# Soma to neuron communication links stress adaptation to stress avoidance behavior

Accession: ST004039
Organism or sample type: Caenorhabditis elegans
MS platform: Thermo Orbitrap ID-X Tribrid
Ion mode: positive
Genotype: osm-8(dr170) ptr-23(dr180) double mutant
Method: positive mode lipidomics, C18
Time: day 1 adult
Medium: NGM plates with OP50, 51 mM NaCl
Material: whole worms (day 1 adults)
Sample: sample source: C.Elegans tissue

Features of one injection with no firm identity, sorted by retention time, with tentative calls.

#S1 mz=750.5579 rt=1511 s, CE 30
88.1120:999[C5H14N+] 89.1153:15
Annotation: Tentative composition C36H80NO14+. This ion alone may not settle the call.

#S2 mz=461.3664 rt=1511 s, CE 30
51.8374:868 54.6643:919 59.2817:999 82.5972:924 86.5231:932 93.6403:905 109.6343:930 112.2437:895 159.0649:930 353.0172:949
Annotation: Ion formula C25H50NO6+; adduct and structure open. What was isolated is the M+1 isotope of that ion.

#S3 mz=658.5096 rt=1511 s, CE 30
76.2003:87 84.5272:102 89.0596:960[C4H9O2+] 106.6101:98 133.0859:999[C6H13O3+] 177.1118:207[C8H17O4+]
Annotation: Likely formula C33H68O11 ([M+NH4]+, ion C33H72NO11+). Likely class: Organooxygen compounds.
Candidates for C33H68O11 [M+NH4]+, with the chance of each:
  C13-Alcohol-10-ethoxylate, CCCCCCCCCCCCCOCCOCCOCCOCCOCCOCCOCCOCCOCCOCCO, p=0.22
  something else, p=0.78
